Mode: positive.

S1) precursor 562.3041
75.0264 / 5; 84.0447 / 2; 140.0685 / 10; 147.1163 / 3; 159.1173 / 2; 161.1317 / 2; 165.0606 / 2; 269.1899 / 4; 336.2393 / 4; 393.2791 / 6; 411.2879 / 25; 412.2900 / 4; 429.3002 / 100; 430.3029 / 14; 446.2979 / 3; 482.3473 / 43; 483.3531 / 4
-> The ion is C27H48NO9S+. A better scan would help confirm this. RT 262 s.

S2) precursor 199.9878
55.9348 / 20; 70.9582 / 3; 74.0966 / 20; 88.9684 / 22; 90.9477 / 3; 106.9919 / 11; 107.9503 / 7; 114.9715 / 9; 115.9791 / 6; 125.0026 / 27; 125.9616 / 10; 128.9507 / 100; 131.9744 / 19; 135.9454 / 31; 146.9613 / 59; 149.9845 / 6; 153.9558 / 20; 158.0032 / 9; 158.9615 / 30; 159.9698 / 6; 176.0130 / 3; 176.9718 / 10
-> Likely inorganic or metal-containing ion. Estimated probability 0.80. RT 252 s.

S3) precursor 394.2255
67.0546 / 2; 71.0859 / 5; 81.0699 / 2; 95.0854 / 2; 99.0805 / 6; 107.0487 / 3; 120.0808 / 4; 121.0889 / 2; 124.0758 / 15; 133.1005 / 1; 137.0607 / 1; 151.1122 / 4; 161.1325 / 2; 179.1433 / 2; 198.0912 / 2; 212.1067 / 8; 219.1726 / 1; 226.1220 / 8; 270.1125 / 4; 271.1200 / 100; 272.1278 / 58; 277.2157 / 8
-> Tentative formulas, best first: C21H33ClN3O2+ (score 0.10, explains 95%). Low-mass fragments fit 124.0758 C7H10NO+, 99.0805 C6H11O+. RT 256 s.

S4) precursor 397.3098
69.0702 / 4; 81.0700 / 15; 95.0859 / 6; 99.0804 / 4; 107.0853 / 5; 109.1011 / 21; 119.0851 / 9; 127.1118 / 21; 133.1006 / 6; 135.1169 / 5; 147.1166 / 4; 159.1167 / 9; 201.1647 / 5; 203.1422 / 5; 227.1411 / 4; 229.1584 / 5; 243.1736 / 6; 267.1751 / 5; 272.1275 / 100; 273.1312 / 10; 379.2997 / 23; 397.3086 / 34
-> The ion is C27H41O2+. A better scan would help confirm this. RT 252 s.

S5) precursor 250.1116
55.0548 / 1; 69.0702 / 13 C5H9+; 104.0543 / 1; 134.0457 / 3; 182.0496 / 100 C6H8N5S+; 183.0516 / 3; 194.0494 / 16 C7H8N5S+; 250.1118 / 56 C11H16N5S+ (precursor)
-> Tentatively N-(3-methylbut-2-enyl)-2-methylsulfanyl-7H-purin-6-amine, CSc1nc(NCC=C(C)C)c2[nH]cnc2n1 (C11H15N5S, [M+H]+). Estimated probability 0.62. RT 253 s.
Ranked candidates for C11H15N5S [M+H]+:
- 62% N-(3-methylbut-2-enyl)-2-methylsulfanyl-7H-purin-6-amine, CSc1nc(NCC=C(C)C)c2[nH]cnc2n1
- 38% none of these

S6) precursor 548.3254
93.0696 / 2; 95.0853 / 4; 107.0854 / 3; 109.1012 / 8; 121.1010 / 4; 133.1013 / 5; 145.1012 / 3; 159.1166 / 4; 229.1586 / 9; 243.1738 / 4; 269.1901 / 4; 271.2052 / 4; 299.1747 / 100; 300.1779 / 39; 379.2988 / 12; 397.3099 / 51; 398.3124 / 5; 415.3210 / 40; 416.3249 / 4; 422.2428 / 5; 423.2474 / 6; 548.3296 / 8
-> The ion is C27H50NO8S+. A better scan would help confirm this. RT 256 s.

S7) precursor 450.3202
60.0447 / 3; 81.0699 / 8 C6H9+; 93.0698 / 3; 95.0854 / 4 C7H11+; 101.0594 / 3; 105.0696 / 3; 107.0854 / 8 C8H11+; 119.0853 / 3; 121.1012 / 8 C9H13+; 133.1012 / 7 C10H13+; 135.1162 / 4; 145.1010 / 7 C11H13+; 147.1170 / 4; 159.1170 / 7 C12H15+; 185.1323 / 3; 199.1476 / 3; 213.1639 / 11 C16H21+; 241.1935 / 3; 261.1834 / 3; 355.2632 / 100 C24H35O2+; 356.2672 / 16; 373.2756 / 22
-> Best ion formula, uncertain: C26H44NO5+. Estimated probability 0.50. RT 260 s.

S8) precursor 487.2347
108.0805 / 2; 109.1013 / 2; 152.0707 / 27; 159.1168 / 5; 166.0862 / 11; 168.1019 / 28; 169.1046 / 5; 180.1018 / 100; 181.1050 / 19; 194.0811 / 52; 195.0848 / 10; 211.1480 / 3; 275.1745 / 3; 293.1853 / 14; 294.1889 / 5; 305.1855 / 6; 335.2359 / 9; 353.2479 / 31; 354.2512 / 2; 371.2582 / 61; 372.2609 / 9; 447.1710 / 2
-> Best ion formula, uncertain: C24H39O8S+. A better scan would help confirm this. Some main peaks are unassigned, so the spectrum may be mixed. RT 254 s.

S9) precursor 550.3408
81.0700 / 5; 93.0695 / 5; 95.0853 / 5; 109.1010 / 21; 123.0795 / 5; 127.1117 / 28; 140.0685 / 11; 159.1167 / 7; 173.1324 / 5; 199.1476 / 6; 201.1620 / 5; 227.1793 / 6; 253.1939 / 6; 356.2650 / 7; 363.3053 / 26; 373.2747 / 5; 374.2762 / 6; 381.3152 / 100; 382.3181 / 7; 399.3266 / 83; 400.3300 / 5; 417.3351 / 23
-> Likely formula C27H48O8S ([M+NH4]+, ion C27H52NO8S+). RT 264 s.

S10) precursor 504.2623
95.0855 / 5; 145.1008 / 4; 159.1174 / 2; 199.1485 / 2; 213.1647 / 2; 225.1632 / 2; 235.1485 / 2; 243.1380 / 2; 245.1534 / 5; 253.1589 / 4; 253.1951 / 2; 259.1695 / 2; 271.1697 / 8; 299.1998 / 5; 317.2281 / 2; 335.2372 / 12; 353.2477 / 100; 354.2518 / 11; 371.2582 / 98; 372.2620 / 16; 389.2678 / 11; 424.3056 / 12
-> Likely formula C24H38O8S ([M+NH4]+, ion C24H42NO8S+). RT 257 s.

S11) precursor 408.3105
81.0699 / 5 C6H9+; 95.0855 / 4 C7H11+; 105.0698 / 4 C8H9+; 107.0855 / 5 C8H11+; 119.0855 / 5 C9H11+; 121.1011 / 3; 133.1010 / 5 C10H13+; 145.1011 / 6 C11H13+; 147.1167 / 4; 159.1168 / 7 C12H15+; 199.1480 / 5 C15H19+; 213.1637 / 10 C16H21+; 227.1793 / 5; 241.1948 / 5; 245.1533 / 4; 313.2152 / 4 C21H29O2+; 319.2417 / 4 C24H31+; 337.2523 / 6 C24H33O+; 355.2631 / 100 C24H35O2+; 356.2665 / 14; 373.2736 / 26 C24H37O3+; 374.2773 / 3
-> Tentatively 7alpha-hydroxy-3-oxo-5beta-cholan-24-oate, CC(CCC(=O)O)C1CCC2C3C(O)CC4CC(=O)CCC4(C)C3CCC12C or a related isomer (C24H38O4, [M+NH4]+). Likely class: Steroids and steroid derivatives. Estimated probability 0.69. RT 259 s.
Ranked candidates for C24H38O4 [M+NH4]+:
- 30% Apocholic acid, CC(CCC(=O)O)C1CCC2=C3CCC4CC(O)CCC4(C)C3CC(O)C21C
- 12% 7alpha-hydroxy-3-oxo-5beta-cholan-24-oate, CC(CCC(=O)O)C1CCC2C3C(O)CC4CC(=O)CCC4(C)C3CCC12C
- 58% none of these

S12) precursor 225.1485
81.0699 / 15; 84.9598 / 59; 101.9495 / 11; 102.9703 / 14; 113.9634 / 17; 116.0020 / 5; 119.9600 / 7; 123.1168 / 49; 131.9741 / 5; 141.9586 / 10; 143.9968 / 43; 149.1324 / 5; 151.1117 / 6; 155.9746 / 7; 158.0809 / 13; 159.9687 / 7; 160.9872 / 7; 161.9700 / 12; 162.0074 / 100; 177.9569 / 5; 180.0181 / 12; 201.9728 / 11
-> The ion is C13H21O3+. A better scan would help confirm this. Some main peaks are unassigned, so the spectrum may be mixed. RT 254 s.

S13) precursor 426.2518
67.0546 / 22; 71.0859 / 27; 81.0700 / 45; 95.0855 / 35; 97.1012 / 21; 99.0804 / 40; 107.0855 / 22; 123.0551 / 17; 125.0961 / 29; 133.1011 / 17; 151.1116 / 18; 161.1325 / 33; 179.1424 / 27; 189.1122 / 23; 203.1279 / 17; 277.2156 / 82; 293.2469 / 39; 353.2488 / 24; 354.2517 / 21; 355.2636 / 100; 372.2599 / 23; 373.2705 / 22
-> Low-mass fragments fit 161.1325 C12H17+, 151.1116 C10H15O+, 133.1011 C10H13+, 125.0961 C8H13O+, 123.0551 C6H7N2O+, 107.0855 C8H11+, 99.0804 C6H11O+, 97.1012 C7H13+, 95.0855 C7H11+, 81.0700 C6H9+, 71.0859 C5H11+, 67.0546 C5H7+. RT 258 s.

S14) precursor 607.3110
136.1125 / 1; 140.0684 / 2; 148.0758 / 19 C9H10NO+; 166.0864 / 100 C9H12NO2+; 167.0893 / 5; 168.1022 / 2; 180.1024 / 6 C10H14NO2+; 259.1801 / 1; 273.1590 / 7 C16H21N2O2+; 291.1700 / 25 C16H23N2O3+; 292.1729 / 2; 301.1534 / 8; 359.1594 / 2; 413.3015 / 1; 482.2275 / 2
-> Best ion formula, uncertain: C33H43N4O7+. Likely class: Tetrapyrroles and derivatives. Estimated probability 0.88. RT 267 s.

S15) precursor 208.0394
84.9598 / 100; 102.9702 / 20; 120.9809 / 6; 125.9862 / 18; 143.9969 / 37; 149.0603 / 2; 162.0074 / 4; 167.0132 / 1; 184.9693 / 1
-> Reads as calcium adduct ion (CaC7H10N3O2+). Estimated probability 0.80. RT 253 s.

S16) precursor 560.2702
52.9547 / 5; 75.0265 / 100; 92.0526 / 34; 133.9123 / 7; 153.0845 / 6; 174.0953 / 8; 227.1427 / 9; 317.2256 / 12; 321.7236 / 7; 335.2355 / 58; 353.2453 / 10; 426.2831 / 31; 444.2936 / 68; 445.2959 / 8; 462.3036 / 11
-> Best ion formula, uncertain: C27H46NO7S2+. RT 265 s.

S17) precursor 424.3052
59.0496 / 7 C3H7O+; 81.0698 / 3; 95.0853 / 4; 107.0857 / 4 C8H11+; 119.0855 / 3; 121.1010 / 3; 145.1010 / 3; 157.1007 / 3; 159.1166 / 3; 211.1480 / 3; 229.1582 / 3; 275.2001 / 3; 283.2062 / 3; 300.1823 / 12; 317.2256 / 3; 335.2362 / 15 C24H31O+; 353.2474 / 39 C24H33O2+; 354.2527 / 5; 371.2581 / 100 C24H35O3+; 372.2611 / 11; 389.2668 / 3; 424.3059 / 5 C24H42NO5+ (precursor)
-> [M+NH4]+ of C24H38O5; probably 3-Dehydrocholic acid, CC(CCC(=O)O)C1CCC2C3C(O)CC4CC(=O)CCC4(C)C3CC(O)C12C or a near isomer. Likely class: Steroids and steroid derivatives. Estimated probability 0.87. RT 253 s.
Ranked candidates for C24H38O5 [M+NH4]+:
- 39% 3-Dehydrocholic acid, CC(CCC(=O)O)C1CCC2C3C(O)CC4CC(=O)CCC4(C)C3CC(O)C12C
- 61% none of these

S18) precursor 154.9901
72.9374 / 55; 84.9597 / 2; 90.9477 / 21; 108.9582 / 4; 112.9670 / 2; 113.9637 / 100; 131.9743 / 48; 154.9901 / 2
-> Likely inorganic or metal-containing ion. Estimated probability 0.80. RT 264 s.

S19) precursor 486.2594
74.9258 / 2; 81.0699 / 4; 95.0854 / 3; 131.0852 / 2; 133.1008 / 3; 150.0912 / 4; 152.0708 / 23 C8H10NO2+; 166.0860 / 8 C9H12NO2+; 166.1892 / 2; 168.1020 / 26 C9H14NO2+; 180.1018 / 100 C10H14NO2+; 180.8889 / 3; 181.1053 / 5; 193.1215 / 2; 194.0811 / 48 C10H12NO3+; 293.1855 / 13 C16H25N2O3+; 305.1844 / 5; 353.2484 / 11 C24H33O2+; 371.2581 / 12 C24H35O3+; 445.1566 / 2; 445.2516 / 3
-> Likely formula C26H35N3O6 ([M+H]+, ion C26H36N3O6+). Estimated probability 0.79. RT 256 s.
Ranked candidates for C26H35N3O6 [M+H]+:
- 12% CCC1C(=O)NC(Cc2[nH]c(Cc3[nH]c(C=O)c(C)c3CCC(=O)O)c(CCC(=O)O)c2C)C1C (in silico)
- 88% none of these

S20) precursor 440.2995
59.0496 / 38 C3H7O+; 115.0751 / 13 C6H11O2+; 117.0908 / 16 C6H13O2+; 119.0856 / 4 C9H11+; 121.1008 / 4 C9H13+; 123.0805 / 4 C8H11O+; 125.0956 / 4; 133.1011 / 4; 145.1011 / 4; 159.1172 / 4; 199.1477 / 6 C15H19+; 227.1428 / 5 C16H19O+; 237.1273 / 4; 315.2102 / 12; 323.2340 / 5; 333.2213 / 51; 351.2321 / 77 C24H31O2+; 352.2359 / 4; 369.2429 / 61 C24H33O3+; 370.2458 / 16; 387.2531 / 100 C24H35O4+; 388.2555 / 13
-> Likely formula C24H38O6 ([M+NH4]+, ion C24H42NO6+). Likely class: Steroids and steroid derivatives. Estimated probability 0.89. RT 257 s.
Ranked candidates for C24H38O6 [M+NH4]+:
- 15% CC(CCC(=O)O)C1CCC2C3C(=O)C(O)C4CC(O)CCC4(C)C3CC(O)C12C
- 11% CC(CCC(=O)O)C1CCC2C3C(O)CC4CC(O)CCC4(C)C3C(=O)C(O)C12C
- 5% CC(CCC(=O)O)C1CCC2C3C(O)CC4CC(=O)C(O)CC4(C)C3CC(O)C12C
- 69% none of these

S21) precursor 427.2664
67.0546 / 20 C5H7+; 71.0859 / 25 C5H11+; 81.0700 / 36 C6H9+; 93.0698 / 15 C7H9+; 95.0856 / 37 C7H11+; 97.1012 / 17 C7H13+; 99.0803 / 32 C6H11O+; 107.0855 / 14 C8H11+; 109.1012 / 18 C8H13+; 125.0962 / 20 C8H13O+; 151.1116 / 14 C10H15O+; 161.1325 / 24 C12H17+; 179.1429 / 16 C12H19O+; 189.1122 / 18 C9H17O4+; 277.2158 / 51 C18H29O2+; 278.2195 / 23; 293.2474 / 34 C19H33O2+; 294.2500 / 16; 355.2631 / 66; 356.2668 / 29; 373.2732 / 16; 427.2667 / 100 C21H40NaO7+ (precursor)
-> Best ion formula, uncertain: C21H40NaO7+. Another ion of the same compound would help confirm this. Estimated probability 0.76. RT 262 s.

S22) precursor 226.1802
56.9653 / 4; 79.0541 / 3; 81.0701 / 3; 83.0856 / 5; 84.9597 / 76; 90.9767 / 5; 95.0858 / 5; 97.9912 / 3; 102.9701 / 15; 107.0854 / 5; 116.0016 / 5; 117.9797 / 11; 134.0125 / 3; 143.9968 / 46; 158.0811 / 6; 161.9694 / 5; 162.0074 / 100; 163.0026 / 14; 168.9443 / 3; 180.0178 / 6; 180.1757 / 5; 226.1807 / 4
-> Best ion formula, uncertain: C13H24NO2+. A better scan would help confirm this. Some main peaks are unassigned, so the spectrum may be mixed. RT 263 s.

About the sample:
Organism: Mus musculus
Instrument: Q Exactive
Preparation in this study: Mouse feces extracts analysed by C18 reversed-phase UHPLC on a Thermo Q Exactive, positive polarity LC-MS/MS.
Material: feces
Medium: low-fat diet
Genotype: Fpr1 knockout
Dataset: SEED - Fpr1
Repository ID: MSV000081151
